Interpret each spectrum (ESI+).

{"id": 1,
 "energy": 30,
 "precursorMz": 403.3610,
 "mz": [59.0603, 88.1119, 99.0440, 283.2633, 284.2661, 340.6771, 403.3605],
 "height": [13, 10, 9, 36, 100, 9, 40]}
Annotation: Tentative composition C23H48NO4+. What was isolated is the M+1 isotope of that ion. The spectrum may be mixed. Eluted at 2.9 min.

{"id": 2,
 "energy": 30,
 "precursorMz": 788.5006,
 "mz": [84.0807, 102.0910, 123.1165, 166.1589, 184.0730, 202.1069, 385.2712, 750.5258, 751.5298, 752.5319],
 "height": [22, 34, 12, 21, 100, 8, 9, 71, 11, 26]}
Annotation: Small ions: 166.1589 C11H20N+, 123.1165 C9H15+, 102.0910 C5H12NO+, 84.0807 C5H10N+. Possible markers: 84.0807 (lysine or pipecolate immonium). Eluted at 2.9 min.

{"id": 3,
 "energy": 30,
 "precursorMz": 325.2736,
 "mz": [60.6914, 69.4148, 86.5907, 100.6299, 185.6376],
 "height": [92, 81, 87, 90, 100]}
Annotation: Tentative composition C20H37O3+. This scan alone may not settle the call. Some main peaks are unassigned, so the spectrum may be mixed. The spectrum may be mixed. Eluted at 2.9 min.

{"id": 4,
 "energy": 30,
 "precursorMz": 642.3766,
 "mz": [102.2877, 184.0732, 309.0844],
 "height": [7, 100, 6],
 "ann": ["", "C5H15NO4P+", ""]}
Annotation: Tentative composition C33H57NO9P+. This scan alone may not settle the call. (p = 0.71). Eluted at 2.9 min.

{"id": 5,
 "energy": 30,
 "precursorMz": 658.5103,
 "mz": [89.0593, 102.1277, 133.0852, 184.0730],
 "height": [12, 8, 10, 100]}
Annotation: Small ions: 133.0852 C6H13O3+, 102.1277 C6H16N+, 89.0593 C4H9O2+. The spectrum may be mixed. Eluted at 2.9 min.

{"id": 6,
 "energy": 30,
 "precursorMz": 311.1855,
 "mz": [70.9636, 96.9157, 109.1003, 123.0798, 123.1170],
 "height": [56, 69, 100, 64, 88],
 "ann": ["", "", "C8H13+", "C8H11O+", "C9H15+"]}
Annotation: Tentative composition C17H27O5+. This scan alone may not settle the call. (p = 0.77) The spectrum may be mixed. Eluted at 2.9 min.

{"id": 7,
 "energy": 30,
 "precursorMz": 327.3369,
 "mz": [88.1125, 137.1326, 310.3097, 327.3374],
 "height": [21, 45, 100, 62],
 "ann": ["C5H14N+", "C10H17+", "C20H40NO+", "precursor"]}
Annotation: Likely formula C20H42N2O ([M+H]+, ion C20H43N2O+). (p = 0.86) The spectrum may be mixed. Eluted at 2.9 min.
Structure candidates for C20H42N2O [M+H]+, most likely first: palmitoylputrescine, CCCCCCCCCCCCCCCC(=O)NCCCCN, p=0.16; N-(2-aminoethyl)octadecanamide, CCCCCCCCCCCCCCCCCC(=O)NCCN, p=0.11; other, p=0.73

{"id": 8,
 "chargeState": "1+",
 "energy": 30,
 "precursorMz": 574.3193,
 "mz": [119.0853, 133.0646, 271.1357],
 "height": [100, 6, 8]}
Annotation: Formula candidates: C32H48NO6S+, score 0.61. Assuming C32H48NO6S+: fragment formulas: 271.1357 C14H23O3S+, 133.0646 C9H9O+, 119.0853 C9H11+. Eluted at 2.9 min.

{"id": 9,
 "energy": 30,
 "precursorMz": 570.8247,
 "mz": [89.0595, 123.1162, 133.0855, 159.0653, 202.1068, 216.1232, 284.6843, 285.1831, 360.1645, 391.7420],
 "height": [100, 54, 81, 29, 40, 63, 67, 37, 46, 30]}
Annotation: Small ions: 159.0653 C7H11O4+, 133.0855 C6H13O3+, 123.1162 C9H15+, 89.0595 C4H9O2+. Possible markers: 133.0855 (polyethylene glycol unit), 89.0595 (polyethylene glycol unit). The spectrum may be mixed. Eluted at 2.9 min.

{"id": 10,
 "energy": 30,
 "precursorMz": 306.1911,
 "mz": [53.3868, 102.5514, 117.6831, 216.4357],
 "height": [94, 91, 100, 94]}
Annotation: Tentative composition C14H28NO6+. This scan alone may not settle the call. Some main peaks are unassigned, so the spectrum may be mixed. Eluted at 2.9 min.

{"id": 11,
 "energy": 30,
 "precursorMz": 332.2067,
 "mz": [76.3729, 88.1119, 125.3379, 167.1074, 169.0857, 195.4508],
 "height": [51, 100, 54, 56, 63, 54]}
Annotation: Tentative composition C16H30NO6+. Eluted at 2.9 min.

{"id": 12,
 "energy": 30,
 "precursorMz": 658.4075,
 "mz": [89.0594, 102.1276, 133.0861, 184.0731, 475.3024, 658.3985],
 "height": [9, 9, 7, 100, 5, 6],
 "ann": ["", "C6H16N+", "", "C5H15NO4P+", "C21H48O9P+", ""]}
Annotation: Tentatively the lipid PS O-28:4 (C34H60NO9P, [M+H]+). (p = 0.56). Eluted at 2.9 min.

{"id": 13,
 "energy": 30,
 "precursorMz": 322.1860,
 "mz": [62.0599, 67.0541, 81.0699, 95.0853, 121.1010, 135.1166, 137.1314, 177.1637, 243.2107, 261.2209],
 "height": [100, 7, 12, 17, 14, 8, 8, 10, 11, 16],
 "ann": ["C2H8NO+", "C5H7+", "C6H9+", "C7H11+", "C9H13+", "C10H15+", "C10H17+", "C13H21+", "", ""]}
Annotation: Tentative composition C14H28NO7+. (p = 0.54) The spectrum may be mixed. Eluted at 2.9 min.

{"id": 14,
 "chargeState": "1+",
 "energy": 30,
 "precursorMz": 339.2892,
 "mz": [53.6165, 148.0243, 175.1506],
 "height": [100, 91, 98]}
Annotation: Tentative composition C21H39O3+. This scan alone may not settle the call. Some main peaks are unassigned, so the spectrum may be mixed. The spectrum may be mixed. Eluted at 2.9 min.

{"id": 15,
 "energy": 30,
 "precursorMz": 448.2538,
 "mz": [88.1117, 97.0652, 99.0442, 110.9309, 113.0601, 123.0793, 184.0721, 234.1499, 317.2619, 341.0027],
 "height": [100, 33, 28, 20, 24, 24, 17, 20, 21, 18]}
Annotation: Small ions: 99.0442 C5H7O2+, 88.1117 C5H14N+. The spectrum may be mixed. Eluted at 2.9 min.

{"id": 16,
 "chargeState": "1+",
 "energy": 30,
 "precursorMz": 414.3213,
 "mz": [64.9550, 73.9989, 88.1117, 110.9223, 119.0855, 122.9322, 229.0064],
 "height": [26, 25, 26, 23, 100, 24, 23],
 "ann": ["", "", "C5H14N+", "", "C9H11+", "", ""]}
Annotation: Tentative composition C23H44NO5+. This scan alone may not settle the call. (p = 0.86) The spectrum may be mixed. Eluted at 3.0 min.

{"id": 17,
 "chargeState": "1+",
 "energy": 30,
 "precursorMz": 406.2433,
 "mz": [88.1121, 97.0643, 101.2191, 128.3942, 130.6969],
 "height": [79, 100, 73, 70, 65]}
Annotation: Ion formula C19H36NO8+; adduct and structure open. This scan alone may not settle the call. Some main peaks are unassigned, so the spectrum may be mixed. Eluted at 3.0 min.

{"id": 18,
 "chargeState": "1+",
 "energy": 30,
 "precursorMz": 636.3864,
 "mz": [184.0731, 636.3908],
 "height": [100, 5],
 "ann": ["C5H15NO4P+", "precursor"]}
Annotation: Tentative composition C31H59NO10P+. Eluted at 3.0 min.

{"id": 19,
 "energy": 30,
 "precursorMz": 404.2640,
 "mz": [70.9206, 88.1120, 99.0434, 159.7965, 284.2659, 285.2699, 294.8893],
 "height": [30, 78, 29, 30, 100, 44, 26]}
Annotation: Tentative composition C20H38NO7+. This scan alone may not settle the call. Some main peaks are unassigned, so the spectrum may be mixed. Eluted at 3.0 min.

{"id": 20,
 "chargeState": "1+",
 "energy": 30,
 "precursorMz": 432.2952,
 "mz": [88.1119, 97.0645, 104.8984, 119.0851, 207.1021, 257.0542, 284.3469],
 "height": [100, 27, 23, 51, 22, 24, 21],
 "ann": ["C5H14N+", "C6H9O+", "", "C9H11+", "C12H15O3+", "", ""]}
Annotation: Tentative composition C22H42NO7+. This scan alone may not settle the call. (p = 0.71) The spectrum may be mixed. Eluted at 3.0 min.

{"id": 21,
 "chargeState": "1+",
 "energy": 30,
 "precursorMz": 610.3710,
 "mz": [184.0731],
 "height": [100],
 "ann": ["C5H15NO4P+"]}
Annotation: Likely the lipid PC 21:1;O2 (C29H56NO10P, [M+H]+). (p = 0.74). Eluted at 3.0 min.

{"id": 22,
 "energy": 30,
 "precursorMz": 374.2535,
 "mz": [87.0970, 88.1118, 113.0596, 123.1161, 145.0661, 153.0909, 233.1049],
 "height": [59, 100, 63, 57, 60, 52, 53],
 "ann": ["", "C5H14N+", "C6H9O2+", "C9H15+", "", "C9H13O2+", ""]}
Annotation: Tentative composition C19H36NO6+. This scan alone may not settle the call. (p = 0.83) The spectrum may be mixed. Eluted at 3.0 min.

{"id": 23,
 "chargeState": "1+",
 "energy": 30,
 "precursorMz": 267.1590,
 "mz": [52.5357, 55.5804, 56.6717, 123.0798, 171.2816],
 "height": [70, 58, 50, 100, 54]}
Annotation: Ion formula C15H23O4+; adduct and structure open. This scan alone may not settle the call. Some main peaks are unassigned, so the spectrum may be mixed. The spectrum may be mixed. Eluted at 3.0 min.

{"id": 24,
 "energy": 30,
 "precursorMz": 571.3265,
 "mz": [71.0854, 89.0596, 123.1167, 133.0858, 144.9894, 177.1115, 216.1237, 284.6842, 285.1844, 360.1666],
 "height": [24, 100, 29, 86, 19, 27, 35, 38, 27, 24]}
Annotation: Small ions: 133.0858 C6H13O3+, 123.1167 C9H15+, 89.0596 C4H9O2+, 71.0854 C5H11+. Possible markers: 133.0858 (polyethylene glycol unit), 89.0596 (polyethylene glycol unit). The spectrum may be mixed. Eluted at 3.0 min.

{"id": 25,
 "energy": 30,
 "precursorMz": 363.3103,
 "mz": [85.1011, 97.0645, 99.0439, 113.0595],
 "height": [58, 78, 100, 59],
 "ann": ["C6H13+", "C6H9O+", "C5H7O2+", "C6H9O2+"]}
Annotation: Tentatively 3,6,9,12-Tetraoxatetracosan-1-ol, CCCCCCCCCCCCOCCOCCOCCOCCO or a related isomer (C20H42O5, [M+H]+). Class: Organooxygen compounds. This scan alone may not settle the call. (p = 0.63) The spectrum may be mixed. Eluted at 3.0 min.
Structure candidates for C20H42O5 [M+H]+, most likely first: 3,6,9,12-Tetraoxatetracosan-1-ol, CCCCCCCCCCCCOCCOCCOCCOCCO, p=0.25; other, p=0.75

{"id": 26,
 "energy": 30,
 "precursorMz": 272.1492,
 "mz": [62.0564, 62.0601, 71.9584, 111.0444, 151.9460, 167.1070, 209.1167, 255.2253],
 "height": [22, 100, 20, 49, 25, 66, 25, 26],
 "ann": ["", "", "", "C6H7O2+", "", "C10H15O2+", "C12H17O3+", ""]}
Annotation: Tentative composition C13H22NO5+. This scan alone may not settle the call. (p = 0.86) The spectrum may be mixed. Eluted at 3.0 min.

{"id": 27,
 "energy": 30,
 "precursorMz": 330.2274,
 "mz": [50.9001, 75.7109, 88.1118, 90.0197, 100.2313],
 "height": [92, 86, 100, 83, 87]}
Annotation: Tentative composition C17H32NO5+. Some main peaks are unassigned, so the spectrum may be mixed. The spectrum may be mixed. Eluted at 3.0 min.

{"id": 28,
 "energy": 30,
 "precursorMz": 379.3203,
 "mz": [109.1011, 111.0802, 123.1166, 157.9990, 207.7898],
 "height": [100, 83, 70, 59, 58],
 "ann": ["C8H13+", "C7H11O+", "C9H15+", "", ""]}
Annotation: Tentative composition C24H43O3+. (p = 0.53) The spectrum may be mixed. Eluted at 3.0 min.
Structure candidates for C24H42O3 [M+H]+, most likely first: Tornabeatin B, CCCCCCCCC=CCCCCCCCC=C1CC(C)(CO)OC1=O, p=0.26; 2-[(Z,2S)-2-hydroxynonadec-10-enyl]-2,3-dihydropyran-6-one, CCCCCCCCC=CCCCCCCCC(O)CC1CC=CC(=O)O1, p=0.03; other, p=0.71

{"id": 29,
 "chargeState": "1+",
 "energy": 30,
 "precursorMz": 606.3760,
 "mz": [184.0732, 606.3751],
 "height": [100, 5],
 "ann": ["C5H15NO4P+", "precursor"]}
Annotation: Tentatively the lipid PC 22:2;O (C30H56NO9P, [M+H]+). (p = 0.56). Eluted at 3.0 min.

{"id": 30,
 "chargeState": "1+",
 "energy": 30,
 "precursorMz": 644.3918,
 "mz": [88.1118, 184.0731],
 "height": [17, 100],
 "ann": ["C5H14N+", "C5H15NO4P+"]}
Annotation: Tentative composition C33H59NO9P+. Another ion of the same compound would help confirm this. (p = 0.79). Eluted at 3.0 min.

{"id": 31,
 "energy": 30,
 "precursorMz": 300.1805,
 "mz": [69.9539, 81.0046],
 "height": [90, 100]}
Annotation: Tentative composition C15H26NO5+. This scan alone may not settle the call. (p = 0.83). Eluted at 3.0 min.

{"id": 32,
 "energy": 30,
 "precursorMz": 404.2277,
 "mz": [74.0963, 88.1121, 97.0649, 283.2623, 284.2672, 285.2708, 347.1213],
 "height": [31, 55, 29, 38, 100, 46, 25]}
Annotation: Small ions: 97.0649 C6H9O+, 88.1121 C5H14N+, 74.0963 C4H12N+. The spectrum may be mixed. Eluted at 3.0 min.

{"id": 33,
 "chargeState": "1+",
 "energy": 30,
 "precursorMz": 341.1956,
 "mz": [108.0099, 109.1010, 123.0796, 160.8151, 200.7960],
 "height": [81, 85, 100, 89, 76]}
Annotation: Tentative composition C18H29O6+. This scan alone may not settle the call. The spectrum may be mixed. Eluted at 3.0 min.

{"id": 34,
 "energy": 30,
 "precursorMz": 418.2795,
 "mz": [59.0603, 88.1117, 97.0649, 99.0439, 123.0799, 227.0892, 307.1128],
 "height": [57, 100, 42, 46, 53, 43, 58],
 "ann": ["", "C5H14N+", "C6H9O+", "C5H7O2+", "C8H11O+", "", ""]}
Annotation: Tentative composition C21H40NO7+. This scan alone may not settle the call. (p = 0.70) The spectrum may be mixed. Eluted at 3.0 min.

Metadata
Organism or sample type: Caenorhabditis elegans
Instrument: Thermo Orbitrap ID-X Tribrid
This injection: time: day 1 adult; medium: NGM plates with OP50, 51 mM NaCl; material: whole worms (day 1 adults); genotype: osm-8(dr170) ptr-23(dr180) double mutant; method: positive mode lipidomics, C18; sample source: C.Elegans tissue
Title: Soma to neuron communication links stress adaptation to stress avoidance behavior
